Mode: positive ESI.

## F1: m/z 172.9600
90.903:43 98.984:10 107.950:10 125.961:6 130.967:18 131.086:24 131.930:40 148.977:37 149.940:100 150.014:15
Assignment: Reads as inorganic or metal-containing ion. Observed at 410 s.

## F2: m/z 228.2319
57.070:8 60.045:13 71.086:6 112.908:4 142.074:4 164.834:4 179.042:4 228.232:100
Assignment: Ion C14H30NO+, likely [M+H]+ of C14H29NO; structure open. Observed at 433 s.
Peak assignments: m/z 228.232 precursor | m/z 71.086 C5H11+ | m/z 60.045 C2H6NO+ | m/z 57.070 C4H9+
Candidates for C14H29NO [M+H]+, with the chance of each: 0.48 N-dodecylacetamide, CCCCCCCCCCCCNC(C)=O | 0.52 other

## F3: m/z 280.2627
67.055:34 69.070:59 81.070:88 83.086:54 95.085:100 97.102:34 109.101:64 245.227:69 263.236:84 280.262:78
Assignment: A weak lead: FA 18:2 amide, C18H33NO, [M+H]+. Observed at 440 s.
Peak assignments: m/z 280.262 precursor | m/z 263.236 C18H31O+ | m/z 245.227 C18H29+ | m/z 109.101 C8H13+ | m/z 97.102 C7H13+ | m/z 95.085 C7H11+ | m/z 83.086 C6H11+ | m/z 81.070 C6H9+ | m/z 69.070 C5H9+ | m/z 67.055 C5H7+

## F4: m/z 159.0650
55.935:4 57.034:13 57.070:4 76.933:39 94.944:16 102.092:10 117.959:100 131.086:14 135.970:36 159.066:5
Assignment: Reads as inorganic or metal-containing ion. This scan alone may not settle the call. Observed at 432 s.

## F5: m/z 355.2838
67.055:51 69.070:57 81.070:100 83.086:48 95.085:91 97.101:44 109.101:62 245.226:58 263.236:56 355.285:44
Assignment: Ion C21H39O4+, likely [M+H]+ of C21H38O4; structure open. Observed at 441 s.
Peak assignments: m/z 355.285 precursor | m/z 263.236 C18H31O+ | m/z 245.226 C18H29+ | m/z 109.101 C8H13+ | m/z 97.101 C7H13+ | m/z 95.085 C7H11+ | m/z 83.086 C6H11+ | m/z 81.070 C6H9+ | m/z 69.070 C5H9+ | m/z 67.055 C5H7+

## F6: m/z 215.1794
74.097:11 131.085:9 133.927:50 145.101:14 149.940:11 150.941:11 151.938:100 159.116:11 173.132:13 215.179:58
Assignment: Composition C16H23+; not identified further. This scan alone may not settle the call. Some main peaks are unassigned, so the spectrum may be mixed. Observed at 433 s.

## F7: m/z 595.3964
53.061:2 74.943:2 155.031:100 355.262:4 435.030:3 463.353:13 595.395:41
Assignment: Best ion formula, uncertain: C35H56NaO6+. Observed at 423 s.
Peak assignments: m/z 595.395 precursor | m/z 463.353 C30H48NaO2+ | m/z 155.031 C5H8NaO4+
Candidates for C35H56O6 [M+Na]+, with the chance of each: 0.16 CC1(C)CCC2(C(=O)O)CCC3(C)C(CCC4C5(C)CCC(OC(=O)CCCC(=O)O)C(C)(C)C5CCC43C)C2C1 | 0.07 CC(C)C1CCC2(C(=O)O)CCC3(C)C(CCC4C5(C)CCC(OC(=O)CCCC(=O)O)C(C)(C)C5CCC43C)C12 | 0.03 COC(=O)C(C)C(=O)OC1CCC2(C)C(CCC3(C)C2CCC2C4C(C(C)C)CCC4(C(=O)O)CCC23C)C1(C)C | 0.74 other

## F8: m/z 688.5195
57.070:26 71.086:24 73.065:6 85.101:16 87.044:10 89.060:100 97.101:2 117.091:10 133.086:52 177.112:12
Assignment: Tentatively CCCCCCCCCCCCOCCOCCOCCOCCOCCOCCOCCOCCOCCOCCOCCO or a related isomer (C34H70O12, [M+NH4]+). Class: Organooxygen compounds. Observed at 423 s.
Peak assignments: m/z 177.112 C8H17O4+ | m/z 133.086 C6H13O3+ | m/z 117.091 C6H13O2+ | m/z 89.060 C4H9O2+ | m/z 87.044 C4H7O2+ | m/z 85.101 C6H13+ | m/z 73.065 C4H9O+ | m/z 71.086 C5H11+ | m/z 57.070 C4H9+
Candidates for C34H70O12 [M+NH4]+, with the chance of each: 0.57 CCCCCCCCCCCCOCCOCCOCCOCCOCCOCCOCCOCCOCCOCCOCCO | 0.43 other

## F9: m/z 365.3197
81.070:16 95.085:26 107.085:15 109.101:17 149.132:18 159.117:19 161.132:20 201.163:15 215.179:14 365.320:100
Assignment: Best ion formula, uncertain: C27H41+. Observed at 428 s.
Peak assignments: m/z 365.320 precursor | m/z 215.179 C16H23+ | m/z 201.163 C15H21+ | m/z 161.132 C12H17+ | m/z 159.117 C12H15+ | m/z 149.132 C11H17+ | m/z 109.101 C8H13+ | m/z 107.085 C8H11+ | m/z 95.085 C7H11+ | m/z 81.070 C6H9+

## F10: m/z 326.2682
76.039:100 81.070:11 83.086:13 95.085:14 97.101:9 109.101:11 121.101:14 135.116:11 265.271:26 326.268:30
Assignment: Likely the lipid FA 17:1 amide of glycine (C19H35NO3, [M+H]+). Observed at 411 s.
Peak assignments: m/z 326.268 precursor | m/z 135.116 C10H15+ | m/z 121.101 C9H13+ | m/z 109.101 C8H13+ | m/z 97.101 C7H13+ | m/z 95.085 C7H11+ | m/z 83.086 C6H11+ | m/z 81.070 C6H9+ | m/z 76.039 C2H6NO2+

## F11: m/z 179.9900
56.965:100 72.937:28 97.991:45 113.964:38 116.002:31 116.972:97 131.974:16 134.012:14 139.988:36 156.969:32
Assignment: Reads as inorganic or metal-containing ion. Observed at 434 s.

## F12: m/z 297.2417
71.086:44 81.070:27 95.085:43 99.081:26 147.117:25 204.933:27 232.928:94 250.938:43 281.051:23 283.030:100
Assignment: Composition C18H33O3+; not identified further. Some main peaks are unassigned, so the spectrum may be mixed. Observed at 406 s.

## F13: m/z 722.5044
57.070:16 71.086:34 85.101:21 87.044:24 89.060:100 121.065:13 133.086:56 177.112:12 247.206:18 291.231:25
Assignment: Tentatively CCCCCCCCCc1ccc(OCCOCCOCCOCCOCCOCCOCCOCCOCCOCCOCCO)cc1 or a related isomer (C37H68O12, [M+NH4]+). Class: Phenol ethers. Observed at 410 s.
Peak assignments: m/z 291.231 C19H31O2+ | m/z 247.206 C17H27O+ | m/z 177.112 C8H17O4+ | m/z 133.086 C6H13O3+ | m/z 121.065 C8H9O+ | m/z 89.060 C4H9O2+ | m/z 87.044 C4H7O2+ | m/z 85.101 C6H13+ | m/z 71.086 C5H11+ | m/z 57.070 C4H9+
Candidates for C37H68O12 [M+NH4]+, with the chance of each: 0.37 CCCCCCCCCc1ccc(OCCOCCOCCOCCOCCOCCOCCOCCOCCOCCOCCO)cc1 | 0.11 CCCCCCC(C)(C)c1ccc(OCCOCCOCCOCCOCCOCCOCCOCCOCCOCCOCCO)cc1 | 0.06 CCC(C)CCC(CC)c1ccc(OCCOCCOCCOCCOCCOCCOCCOCCOCCOCCOCCO)cc1 | 0.46 other

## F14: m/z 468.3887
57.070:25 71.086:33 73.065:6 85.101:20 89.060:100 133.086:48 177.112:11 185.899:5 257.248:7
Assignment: Tentatively Hexaethylene glycol monododecyl ether, CCCCCCCCCCCCOCCOCCOCCOCCOCCOCCO or a related isomer (C24H50O7, [M+NH4]+). Class: Organooxygen compounds. Observed at 429 s.
Peak assignments: m/z 257.248 C16H33O2+ | m/z 85.101 C6H13+ | m/z 73.065 C4H9O+ | m/z 71.086 C5H11+ | m/z 57.070 C4H9+
Candidates for C24H50O7 [M+NH4]+, with the chance of each: 0.55 Hexaethylene glycol monododecyl ether, CCCCCCCCCCCCOCCOCCOCCOCCOCCOCCO | 0.45 other

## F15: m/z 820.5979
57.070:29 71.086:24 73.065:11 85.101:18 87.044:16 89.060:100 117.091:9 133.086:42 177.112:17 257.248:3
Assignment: Ion C40H86NO15+, likely [M+NH4]+ of C40H82O15; structure open. Observed at 420 s.
Peak assignments: m/z 177.112 C8H17O4+ | m/z 133.086 C6H13O3+ | m/z 117.091 C6H13O2+ | m/z 89.060 C4H9O2+ | m/z 87.044 C4H7O2+ | m/z 85.101 C6H13+ | m/z 73.065 C4H9O+ | m/z 71.086 C5H11+ | m/z 57.070 C4H9+
Candidates for C40H82O15 [M+NH4]+, with the chance of each: 0.42 CCCCCCCCCCCCOCCOCCOCCOCCOCCOCCOCCOCCOCCOCCOCCOCCOCCOCCO | 0.58 other

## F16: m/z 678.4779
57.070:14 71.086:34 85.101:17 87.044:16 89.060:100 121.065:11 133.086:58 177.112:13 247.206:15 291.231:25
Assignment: Tentatively CC(C)CCCCCCc1ccc(OCCOCCOCCOCCOCCOCCOCCOCCOCCOCCO)cc1 or a related isomer (C35H64O11, [M+NH4]+). Class: Phenol ethers. Observed at 410 s.
Peak assignments: m/z 291.231 C19H31O2+ | m/z 247.206 C17H27O+ | m/z 177.112 C8H17O4+ | m/z 133.086 C6H13O3+ | m/z 121.065 C8H9O+ | m/z 89.060 C4H9O2+ | m/z 87.044 C4H7O2+ | m/z 85.101 C6H13+ | m/z 71.086 C5H11+ | m/z 57.070 C4H9+
Candidates for C35H64O11 [M+NH4]+, with the chance of each: 0.29 CCCCCCCCCc1ccc(OCCOCCOCCOCCOCCOCCOCCOCCOCCOCCO)cc1 | 0.14 CCCCCCC(C)(C)c1ccc(OCCOCCOCCOCCOCCOCCOCCOCCOCCOCCO)cc1 | 0.06 CC(C)C(C)CC(C)(C)c1ccc(OCCOCCOCCOCCOCCOCCOCCOCCOCCOCCO)cc1 | 0.03 CC(C)CCCCCCc1ccc(OCCOCCOCCOCCOCCOCCOCCOCCOCCOCCO)cc1 | 0.48 other

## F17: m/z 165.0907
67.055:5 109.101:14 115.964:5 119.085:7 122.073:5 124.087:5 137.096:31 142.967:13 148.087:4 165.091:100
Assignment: Tentatively Duroquinone, CC1=C(C)C(=O)C(C)=C(C)C1=O (C10H12O2, [M+H]+). Observed at 429 s.
Peak assignments: m/z 165.091 precursor | m/z 137.096 C9H13O+ | m/z 122.073 C8H10O+• | m/z 119.085 C9H11+ | m/z 109.101 C8H13+ | m/z 67.055 C5H7+
Candidates for C10H12O2 [M+H]+, with the chance of each: 0.61 Duroquinone, CC1=C(C)C(=O)C(C)=C(C)C1=O | 0.04 CC1=C2CCC(C)C=C2OC1=O | 0.35 other

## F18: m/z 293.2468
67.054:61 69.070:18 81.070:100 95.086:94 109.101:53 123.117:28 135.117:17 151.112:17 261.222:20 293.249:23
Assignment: A weak lead: FA 18:3 methyl ester, C19H32O2, [M+H]+. Observed at 425 s.
Peak assignments: m/z 293.249 precursor | m/z 261.222 C18H29O+ | m/z 151.112 C10H15O+ | m/z 135.117 C10H15+ | m/z 123.117 C9H15+ | m/z 109.101 C8H13+ | m/z 95.086 C7H11+ | m/z 81.070 C6H9+ | m/z 69.070 C5H9+ | m/z 67.054 C5H7+

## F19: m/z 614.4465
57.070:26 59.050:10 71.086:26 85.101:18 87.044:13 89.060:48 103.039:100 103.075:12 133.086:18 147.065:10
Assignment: Likely CCCCCCCCCCCCOCCOCCOCCOCCOCCOCCOCCOCCOCC(=O)O or a close isomer (C30H60O11, [M+NH4]+). Class: Carboxylic acids and derivatives. Observed at 426 s.
Peak assignments: m/z 147.065 C6H11O4+ | m/z 133.086 C6H13O3+ | m/z 103.075 C5H11O2+ | m/z 103.039 C4H7O3+ | m/z 89.060 C4H9O2+ | m/z 87.044 C4H7O2+ | m/z 85.101 C6H13+ | m/z 71.086 C5H11+ | m/z 59.050 C3H7O+ | m/z 57.070 C4H9+
Candidates for C30H60O11 [M+NH4]+, with the chance of each: 0.73 CCCCCCCCCCCCOCCOCCOCCOCCOCCOCCOCCOCCOCC(=O)O | 0.27 other

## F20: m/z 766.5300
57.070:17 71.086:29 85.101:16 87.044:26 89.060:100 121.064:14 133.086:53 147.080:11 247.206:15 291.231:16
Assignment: Tentatively CCCCCCCCCc1ccc(OCCOCCOCCOCCOCCOCCOCCOCCOCCOCCOCCOCCO)cc1 or a related isomer (C39H72O13, [M+NH4]+). Class: Phenol ethers. Observed at 408 s.
Peak assignments: m/z 291.231 C19H31O2+ | m/z 247.206 C17H27O+ | m/z 147.080 C10H11O+ | m/z 133.086 C6H13O3+ | m/z 121.064 C8H9O+ | m/z 89.060 C4H9O2+ | m/z 87.044 C4H7O2+ | m/z 85.101 C6H13+ | m/z 71.086 C5H11+ | m/z 57.070 C4H9+
Candidates for C39H72O13 [M+NH4]+, with the chance of each: 0.34 CCCCCCCCCc1ccc(OCCOCCOCCOCCOCCOCCOCCOCCOCCOCCOCCOCCO)cc1 | 0.10 CCCCCCC(C)(C)c1ccc(OCCOCCOCCOCCOCCOCCOCCOCCOCCOCCOCCOCCO)cc1 | 0.06 CCC(C)CCC(CC)c1ccc(OCCOCCOCCOCCOCCOCCOCCOCCOCCOCCOCCOCCO)cc1 | 0.03 CCCCC(CCCC)c1ccc(OCCOCCOCCOCCOCCOCCOCCOCCOCCOCCOCCOCCO)cc1 | 0.47 other

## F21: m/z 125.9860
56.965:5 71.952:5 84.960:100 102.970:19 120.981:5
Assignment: Probably not a sample metabolite as such: calcium adduct ion, CaC3H4NO2+. Observed at 414 s.

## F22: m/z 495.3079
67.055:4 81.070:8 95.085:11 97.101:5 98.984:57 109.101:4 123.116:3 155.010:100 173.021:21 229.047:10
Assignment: Ion C24H48O8P+, likely [M+H]+ of C24H47O8P; structure open. Class: Glycerophospholipids. Observed at 416 s.
Peak assignments: m/z 229.047 C6H14O7P+ | m/z 173.021 C3H10O6P+ | m/z 155.010 C3H8O5P+ | m/z 98.984 H4O4P+ | m/z 97.101 C7H13+ | m/z 95.085 C7H11+ | m/z 81.070 C6H9+

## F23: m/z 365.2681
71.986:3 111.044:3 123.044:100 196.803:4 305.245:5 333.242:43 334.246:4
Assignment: Ion C22H37O4+, likely [M+H]+ of C22H36O4; structure open. This scan alone may not settle the call. Observed at 433 s.
Peak assignments: m/z 333.242 C21H33O3+ | m/z 123.044 C7H7O2+

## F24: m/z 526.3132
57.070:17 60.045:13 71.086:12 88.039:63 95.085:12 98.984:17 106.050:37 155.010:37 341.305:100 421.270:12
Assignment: A weak lead: LPS 18:0, C24H48NO9P, [M+H]+. Observed at 407 s.
Peak assignments: m/z 421.270 C21H42O6P+ | m/z 341.305 C21H41O3+ | m/z 155.010 C3H8O5P+ | m/z 106.050 C3H8NO3+ | m/z 98.984 H4O4P+ | m/z 95.085 C7H11+ | m/z 88.039 C3H6NO2+ | m/z 71.086 C5H11+ | m/z 60.045 C2H6NO+ | m/z 57.070 C4H9+

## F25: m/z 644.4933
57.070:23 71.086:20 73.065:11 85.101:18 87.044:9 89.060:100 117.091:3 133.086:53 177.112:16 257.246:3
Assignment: Tentatively CCCCCCCCCCCCOCCOCCOCCOCCOCCOCCOCCOCCOCCOCCO or a related isomer (C32H66O11, [M+NH4]+). Class: Organooxygen compounds. Observed at 424 s.
Peak assignments: m/z 177.112 C8H17O4+ | m/z 133.086 C6H13O3+ | m/z 89.060 C4H9O2+ | m/z 87.044 C4H7O2+ | m/z 85.101 C6H13+ | m/z 73.065 C4H9O+ | m/z 71.086 C5H11+ | m/z 57.070 C4H9+
Candidates for C32H66O11 [M+NH4]+, with the chance of each: 0.54 CCCCCCCCCCCCOCCOCCOCCOCCOCCOCCOCCOCCOCCOCCO | 0.46 other

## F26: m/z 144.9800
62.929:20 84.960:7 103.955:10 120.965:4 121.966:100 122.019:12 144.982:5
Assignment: Reads as inorganic or metal-containing ion. Observed at 435 s.

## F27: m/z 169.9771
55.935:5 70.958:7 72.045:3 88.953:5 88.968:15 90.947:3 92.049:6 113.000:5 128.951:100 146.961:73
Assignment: Reads as inorganic or metal-containing ion. Observed at 432 s.

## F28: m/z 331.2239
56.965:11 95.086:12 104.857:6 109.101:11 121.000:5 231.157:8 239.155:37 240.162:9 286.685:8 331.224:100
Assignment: Best ion formula, uncertain: C19H32NaO3+. This ion alone may not settle the call. Observed at 416 s.

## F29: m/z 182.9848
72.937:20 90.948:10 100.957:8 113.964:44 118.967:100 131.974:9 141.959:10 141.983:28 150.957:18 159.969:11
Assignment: Reads as inorganic or metal-containing ion. Observed at 432 s.

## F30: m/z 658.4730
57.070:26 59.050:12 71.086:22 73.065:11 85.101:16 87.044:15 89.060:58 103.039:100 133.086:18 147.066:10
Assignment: Likely CCCCCCCCCCCCOCCOCCOCCOCCOCCOCCOCCOCCOCCOCC(=O)O or a close isomer (C32H64O12, [M+NH4]+). Observed at 425 s.
Peak assignments: m/z 147.066 C6H11O4+ | m/z 133.086 C6H13O3+ | m/z 103.039 C4H7O3+ | m/z 89.060 C4H9O2+ | m/z 87.044 C4H7O2+ | m/z 85.101 C6H13+ | m/z 73.065 C4H9O+ | m/z 71.086 C5H11+ | m/z 59.050 C3H7O+ | m/z 57.070 C4H9+
Candidates for C32H64O12 [M+NH4]+, with the chance of each: 0.70 CCCCCCCCCCCCOCCOCCOCCOCCOCCOCCOCCOCCOCCOCC(=O)O | 0.30 other

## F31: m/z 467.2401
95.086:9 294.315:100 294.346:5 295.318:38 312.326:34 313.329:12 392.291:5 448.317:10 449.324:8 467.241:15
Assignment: Composition C26H36NaO6+; not identified further. This ion alone may not settle the call. Some main peaks are unassigned, so the spectrum may be mixed. Observed at 422 s.

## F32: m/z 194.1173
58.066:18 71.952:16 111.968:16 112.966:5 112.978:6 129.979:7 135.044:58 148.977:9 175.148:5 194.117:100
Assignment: Tentatively (4-carboxyphenyl)methyl-trimethylazanium, C[N+](C)(C)Cc1ccc(C(=O)O)cc1 (C11H16NO2, [M]+). Observed at 422 s.
Peak assignments: m/z 194.117 precursor | m/z 135.044 C8H7O2+ | m/z 58.066 C3H8N+
Candidates for C11H16NO2 [M]+, with the chance of each: 0.52 (4-carboxyphenyl)methyl-trimethylazanium, C[N+](C)(C)Cc1ccc(C(=O)O)cc1 | 0.48 other

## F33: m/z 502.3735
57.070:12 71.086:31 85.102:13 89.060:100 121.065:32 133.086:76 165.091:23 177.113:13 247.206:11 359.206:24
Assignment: Tentatively CCCCCCCCCc1ccc(OCCOCCOCCOCCOCCOCCO)cc1 or a related isomer (C27H48O7, [M+NH4]+). Observed at 417 s.
Peak assignments: m/z 359.206 C18H31O7+ | m/z 247.206 C17H27O+ | m/z 165.091 C10H13O2+ | m/z 121.065 C8H9O+ | m/z 85.102 C6H13+ | m/z 71.086 C5H11+ | m/z 57.070 C4H9+
Candidates for C27H48O7 [M+NH4]+, with the chance of each: 0.21 CCCCCCC(C)(C)c1ccc(OCCOCCOCCOCCOCCOCCO)cc1 | 0.14 CCCCCCCCCc1ccc(OCCOCCOCCOCCOCCOCCO)cc1 | 0.65 other

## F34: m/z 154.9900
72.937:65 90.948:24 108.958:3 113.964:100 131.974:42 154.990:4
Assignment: Reads as inorganic or metal-containing ion. Observed at 440 s.

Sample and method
Organism: Mus musculus
Acquired on: Q Exactive
Run details: strain: C57BL/6N; method: C18 reverse phase, positive mode, Q Exactive; material: stool; sleep: sleep deprivation; latitude and longitude as deposited: 42.06 N, 87.67 W; time: surgery; extract: methanol-water (1:1); treatment: MV
Project: ONR Primary - Stool
